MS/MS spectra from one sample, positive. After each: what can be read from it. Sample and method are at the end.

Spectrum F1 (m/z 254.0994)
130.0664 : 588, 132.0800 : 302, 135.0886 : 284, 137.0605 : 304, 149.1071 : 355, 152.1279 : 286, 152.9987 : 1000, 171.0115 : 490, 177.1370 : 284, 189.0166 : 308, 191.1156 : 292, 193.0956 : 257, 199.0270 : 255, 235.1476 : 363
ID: Low-mass fragments fit 149.1071 C9H13N2+. Eluted at 2.0 min.

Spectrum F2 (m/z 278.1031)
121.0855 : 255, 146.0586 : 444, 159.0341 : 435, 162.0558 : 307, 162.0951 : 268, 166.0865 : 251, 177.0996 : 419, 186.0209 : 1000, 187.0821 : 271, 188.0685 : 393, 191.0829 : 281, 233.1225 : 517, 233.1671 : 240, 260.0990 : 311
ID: Low-mass fragments fit 121.0855 C5H13O3+. Eluted at 1.7 min.

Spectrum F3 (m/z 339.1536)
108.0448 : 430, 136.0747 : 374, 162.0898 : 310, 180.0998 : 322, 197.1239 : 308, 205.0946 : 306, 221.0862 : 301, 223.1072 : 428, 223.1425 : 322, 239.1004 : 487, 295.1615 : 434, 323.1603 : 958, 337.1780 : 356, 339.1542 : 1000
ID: Losses from the precursor: C8H13NO5 to 136.0747. Low-mass fragments fit 108.0448 C6H6NO+. Eluted at 2.4 min.

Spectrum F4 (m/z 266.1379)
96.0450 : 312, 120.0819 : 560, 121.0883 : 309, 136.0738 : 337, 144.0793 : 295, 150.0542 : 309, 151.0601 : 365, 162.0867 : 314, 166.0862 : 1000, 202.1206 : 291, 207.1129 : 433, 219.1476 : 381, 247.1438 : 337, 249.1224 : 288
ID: Best ion formula, uncertain: C14H20NO4+. Some main peaks are unassigned, so the spectrum may be mixed. Eluted at 1.2 min.

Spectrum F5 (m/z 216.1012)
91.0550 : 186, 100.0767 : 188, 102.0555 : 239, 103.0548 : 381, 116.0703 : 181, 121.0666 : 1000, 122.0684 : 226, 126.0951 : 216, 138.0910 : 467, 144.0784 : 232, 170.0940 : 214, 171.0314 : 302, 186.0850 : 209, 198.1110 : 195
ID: Best ion formula, uncertain: C13H14NO2+. Some main peaks are unassigned, so the spectrum may be mixed. Eluted at 0.8 min.

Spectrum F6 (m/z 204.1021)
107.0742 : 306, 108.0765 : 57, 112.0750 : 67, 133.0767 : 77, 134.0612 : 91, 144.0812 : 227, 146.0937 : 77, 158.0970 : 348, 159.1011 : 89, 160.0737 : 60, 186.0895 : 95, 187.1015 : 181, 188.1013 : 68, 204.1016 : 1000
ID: Ion formula C12H14NO2+; adduct and structure open. This scan alone may not settle the call. Eluted at 0.5 min.

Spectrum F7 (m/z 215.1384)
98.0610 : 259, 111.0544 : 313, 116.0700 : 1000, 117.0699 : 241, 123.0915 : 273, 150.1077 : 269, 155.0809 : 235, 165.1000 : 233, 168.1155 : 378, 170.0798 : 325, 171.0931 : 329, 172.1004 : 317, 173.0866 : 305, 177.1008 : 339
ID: Low-mass fragments fit 123.0915 C7H11N2+, 116.0700 C5H10NO2+, 111.0544 C5H7N2O+. Eluted at 0.6 min.

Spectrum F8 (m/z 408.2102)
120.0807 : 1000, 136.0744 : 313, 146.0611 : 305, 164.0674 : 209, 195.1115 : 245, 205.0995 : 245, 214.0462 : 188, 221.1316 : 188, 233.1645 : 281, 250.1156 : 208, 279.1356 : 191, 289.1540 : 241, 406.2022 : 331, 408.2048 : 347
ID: Low-mass fragments fit 120.0807 C8H10N+. Eluted at 2.9 min.

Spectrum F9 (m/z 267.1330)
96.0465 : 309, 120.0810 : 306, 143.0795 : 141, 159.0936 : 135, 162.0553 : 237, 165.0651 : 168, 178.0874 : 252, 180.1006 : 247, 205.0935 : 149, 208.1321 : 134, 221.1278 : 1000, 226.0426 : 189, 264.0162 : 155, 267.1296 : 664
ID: Losses from the precursor: CH2O2 to 221.1278. Low-mass fragments fit 120.0810 C8H10N+. Eluted at 1.8 min.

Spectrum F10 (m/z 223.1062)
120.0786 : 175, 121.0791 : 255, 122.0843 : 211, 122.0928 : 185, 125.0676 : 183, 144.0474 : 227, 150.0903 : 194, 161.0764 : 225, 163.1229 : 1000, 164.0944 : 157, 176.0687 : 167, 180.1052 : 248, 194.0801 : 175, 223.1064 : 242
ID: Low-mass fragments fit 163.1229 C10H15N2+. Ranked ion formulas (unconfirmed): C11H15N2O3+ (score 0.14, explains 35%). Eluted at 1.9 min.

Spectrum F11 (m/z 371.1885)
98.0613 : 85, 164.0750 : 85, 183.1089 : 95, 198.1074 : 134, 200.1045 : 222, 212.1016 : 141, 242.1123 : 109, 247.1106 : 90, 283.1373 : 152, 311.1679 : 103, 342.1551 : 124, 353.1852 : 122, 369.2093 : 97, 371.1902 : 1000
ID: Losses from the precursor: C2H4O2 to 311.1679. Eluted at 1.5 min.

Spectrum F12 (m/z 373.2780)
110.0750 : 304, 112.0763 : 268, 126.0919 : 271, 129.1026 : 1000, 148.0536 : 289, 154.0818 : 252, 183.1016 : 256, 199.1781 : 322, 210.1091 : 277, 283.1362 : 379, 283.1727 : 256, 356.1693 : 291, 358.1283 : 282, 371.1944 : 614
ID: Low-mass fragments fit 129.1026 C6H13N2O+, 126.0919 C7H12NO+, 112.0763 C6H10NO+. Eluted at 2.2 min.

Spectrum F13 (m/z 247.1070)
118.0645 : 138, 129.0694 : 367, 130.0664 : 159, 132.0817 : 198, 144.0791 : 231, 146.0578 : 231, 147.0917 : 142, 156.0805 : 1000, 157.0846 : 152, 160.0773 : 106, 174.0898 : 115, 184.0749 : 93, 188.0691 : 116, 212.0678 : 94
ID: Best ion formula, uncertain: C13H15N2O3+. This spectrum alone may not be enough to confirm it. Eluted at 1.6 min.
Annotated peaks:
  184.0749 C12H10NO+ (loss of CH5NO2)
  156.0805 C11H10N+ (loss of C2H5NO3)
  147.0917 C9H11N2+
  129.0694 C10H9+
  118.0645 C8H8N+

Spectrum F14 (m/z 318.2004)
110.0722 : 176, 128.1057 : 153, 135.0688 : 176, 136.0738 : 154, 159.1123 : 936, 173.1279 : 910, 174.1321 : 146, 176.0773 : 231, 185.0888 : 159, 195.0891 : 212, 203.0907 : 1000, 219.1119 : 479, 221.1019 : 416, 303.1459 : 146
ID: Likely formula C14H27N3O5 ([M+H]+, ion C14H28N3O5+). This scan alone may not settle the call. Eluted at 2.5 min.
Annotated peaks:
  219.1119 C12H15N2O2+ (loss of C2H13NO3)
  203.0907 C9H15O5+
  173.1279 C8H17N2O2+
  159.1123 C7H15N2O2+
Candidates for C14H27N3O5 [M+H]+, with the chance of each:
  0.06 Ser-Val-Leu, CC(C)CC(NC(=O)C(NC(=O)C(N)CO)C(C)C)C(=O)O
  0.04 Ser-Val-Ile, CCC(C)C(NC(=O)C(NC(=O)C(N)CO)C(C)C)C(=O)O
  0.03 Val-Ser-Ile, CCC(C)C(NC(=O)C(CO)NC(=O)C(N)C(C)C)C(=O)O
  0.87 none of these

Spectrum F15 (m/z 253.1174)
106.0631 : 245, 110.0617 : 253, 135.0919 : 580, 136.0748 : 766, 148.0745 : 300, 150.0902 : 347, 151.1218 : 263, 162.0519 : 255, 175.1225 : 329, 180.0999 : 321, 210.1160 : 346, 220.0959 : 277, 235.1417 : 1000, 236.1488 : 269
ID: Not annotated. Eluted at 1.6 min.

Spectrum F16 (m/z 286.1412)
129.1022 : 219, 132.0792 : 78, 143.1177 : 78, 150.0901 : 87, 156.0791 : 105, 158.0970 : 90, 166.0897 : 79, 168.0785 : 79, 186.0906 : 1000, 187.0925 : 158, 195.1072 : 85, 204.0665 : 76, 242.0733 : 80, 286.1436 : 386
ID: Likely formula C17H19NO3 ([M+H]+, ion C17H20NO3+). This scan alone may not settle the call. Eluted at 2.5 min.
Annotated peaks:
  286.1436 precursor
  186.0906 C12H12NO+
  158.0970 C11H12N+

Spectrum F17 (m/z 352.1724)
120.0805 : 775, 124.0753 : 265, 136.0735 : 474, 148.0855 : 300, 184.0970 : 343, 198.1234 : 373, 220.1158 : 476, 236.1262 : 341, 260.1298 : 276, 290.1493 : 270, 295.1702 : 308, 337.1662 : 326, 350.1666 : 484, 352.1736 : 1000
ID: Low-mass fragments fit 120.0805 C8H10N+. Eluted at 1.2 min.

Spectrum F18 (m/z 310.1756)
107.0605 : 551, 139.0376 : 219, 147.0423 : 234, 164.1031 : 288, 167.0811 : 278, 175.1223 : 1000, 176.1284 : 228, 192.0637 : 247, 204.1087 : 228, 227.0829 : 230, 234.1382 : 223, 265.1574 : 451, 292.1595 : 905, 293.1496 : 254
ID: Losses from the precursor: NH3 to 293.1496. Low-mass fragments fit 107.0605 C6H7N2+. Eluted at 2.2 min.

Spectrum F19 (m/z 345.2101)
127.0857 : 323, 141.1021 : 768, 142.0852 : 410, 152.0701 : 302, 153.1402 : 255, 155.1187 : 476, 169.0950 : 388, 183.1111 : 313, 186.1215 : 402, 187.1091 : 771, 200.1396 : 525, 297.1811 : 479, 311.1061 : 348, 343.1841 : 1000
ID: No confident match or formula. Eluted at 2.4 min.

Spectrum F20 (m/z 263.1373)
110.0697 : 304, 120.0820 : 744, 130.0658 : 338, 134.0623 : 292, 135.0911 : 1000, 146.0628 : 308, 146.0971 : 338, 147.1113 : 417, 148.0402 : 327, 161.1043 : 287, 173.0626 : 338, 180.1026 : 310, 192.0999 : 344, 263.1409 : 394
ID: Low-mass fragments fit 135.0911 C8H11N2+. Eluted at 2.4 min.

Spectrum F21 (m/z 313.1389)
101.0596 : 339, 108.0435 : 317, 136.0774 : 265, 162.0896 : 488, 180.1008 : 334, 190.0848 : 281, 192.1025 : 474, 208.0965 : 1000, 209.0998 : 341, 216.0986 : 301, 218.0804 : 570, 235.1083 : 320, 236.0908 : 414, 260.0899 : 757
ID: Best ion formula, uncertain: C14H21N2O6+. This scan alone may not settle the call. Eluted at 1.5 min.
Annotated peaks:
  236.0908 C12H14NO4+ (loss of C2H7NO2)
  235.1083 C12H15N2O3+ (loss of C2H6O3)
  218.0804 C12H12NO3+ (loss of C2H9NO3)
  208.0965 C11H14NO3+
  192.1025 C11H14NO2+
  180.1008 C10H14NO2+
  108.0435 C6H6NO+
  101.0596 C5H9O2+

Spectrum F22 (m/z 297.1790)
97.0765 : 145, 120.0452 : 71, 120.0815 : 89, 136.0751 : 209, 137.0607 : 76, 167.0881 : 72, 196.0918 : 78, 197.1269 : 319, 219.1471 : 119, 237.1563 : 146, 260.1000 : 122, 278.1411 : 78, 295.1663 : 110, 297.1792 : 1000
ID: Low-mass fragments fit 97.0765 C5H9N2+. Eluted at 1.5 min.

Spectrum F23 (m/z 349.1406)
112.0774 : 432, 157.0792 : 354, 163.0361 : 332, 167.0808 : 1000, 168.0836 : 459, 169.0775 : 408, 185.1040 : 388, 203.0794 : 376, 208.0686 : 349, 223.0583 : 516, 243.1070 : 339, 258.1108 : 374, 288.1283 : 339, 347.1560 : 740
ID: Best ion formula, uncertain: C20H22NaO4+. Another ion of the same compound would help confirm this. Some main peaks are unassigned, so the spectrum may be mixed. Eluted at 2.0 min.

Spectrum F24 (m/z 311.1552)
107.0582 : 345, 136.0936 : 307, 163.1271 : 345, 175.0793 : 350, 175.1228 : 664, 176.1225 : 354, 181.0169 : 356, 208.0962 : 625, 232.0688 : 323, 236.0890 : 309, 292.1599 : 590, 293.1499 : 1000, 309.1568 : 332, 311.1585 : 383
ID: Unassigned. Eluted at 2.1 min.

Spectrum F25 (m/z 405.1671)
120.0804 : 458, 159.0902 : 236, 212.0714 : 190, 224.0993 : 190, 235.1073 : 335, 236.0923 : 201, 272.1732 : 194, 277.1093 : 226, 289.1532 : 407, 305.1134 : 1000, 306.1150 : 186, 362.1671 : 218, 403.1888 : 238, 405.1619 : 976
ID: Low-mass fragments fit 120.0804 C8H10N+. Eluted at 3.0 min.

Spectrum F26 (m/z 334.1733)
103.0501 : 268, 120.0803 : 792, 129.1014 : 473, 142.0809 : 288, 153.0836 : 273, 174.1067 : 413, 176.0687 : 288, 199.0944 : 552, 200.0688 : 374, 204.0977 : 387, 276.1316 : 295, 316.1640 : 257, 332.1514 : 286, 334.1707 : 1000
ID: Losses from the precursor: H2O to 316.1640. Low-mass fragments fit 120.0803 C8H10N+, 103.0501 C3H7N2O2+. Eluted at 2.1 min.

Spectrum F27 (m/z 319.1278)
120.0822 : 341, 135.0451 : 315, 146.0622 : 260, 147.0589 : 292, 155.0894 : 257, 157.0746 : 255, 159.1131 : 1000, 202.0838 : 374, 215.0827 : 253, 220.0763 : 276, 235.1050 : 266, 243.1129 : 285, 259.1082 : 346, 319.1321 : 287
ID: Losses from the precursor: C2H4O2 to 259.1082. Eluted at 2.2 min.

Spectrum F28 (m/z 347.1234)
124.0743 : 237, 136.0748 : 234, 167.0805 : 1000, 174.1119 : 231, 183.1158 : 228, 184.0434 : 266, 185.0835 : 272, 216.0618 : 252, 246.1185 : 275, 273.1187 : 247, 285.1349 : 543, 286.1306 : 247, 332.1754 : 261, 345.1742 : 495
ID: Not annotated. Eluted at 1.2 min.

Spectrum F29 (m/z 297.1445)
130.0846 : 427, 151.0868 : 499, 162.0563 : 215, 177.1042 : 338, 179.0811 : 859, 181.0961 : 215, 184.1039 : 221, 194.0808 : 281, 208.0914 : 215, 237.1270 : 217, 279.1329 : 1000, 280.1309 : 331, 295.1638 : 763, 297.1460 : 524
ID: Best ion formula, uncertain: C14H21N2O5+. This scan alone may not settle the call. Eluted at 0.7 min.

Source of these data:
Organism or sample type: Homo sapiens
Acquired on: maXis
Sample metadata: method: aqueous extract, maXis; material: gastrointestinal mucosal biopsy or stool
Study: Human dataset
Accession: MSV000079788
